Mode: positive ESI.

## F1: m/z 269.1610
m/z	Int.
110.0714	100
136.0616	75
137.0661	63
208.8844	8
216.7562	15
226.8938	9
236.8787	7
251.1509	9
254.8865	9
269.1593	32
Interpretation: Best ion formula, uncertain: C12H21N4O3+. The spectrum may be mixed. tR 2.1 min. Collision energy 40.

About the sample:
Organism: Triticum aestivum
Instrument: Thermo Q Exactive HF-X Orbitrap
Sample: extract: 80% methanol; material: grain; strain: Zhoumai 22; method: positive polarity, C18; cultivar: ZM22; chromatography: Reversed phase; Thermo Hypersil GOLD C18 (100 x 2.1mm, 1.9um)
Dataset: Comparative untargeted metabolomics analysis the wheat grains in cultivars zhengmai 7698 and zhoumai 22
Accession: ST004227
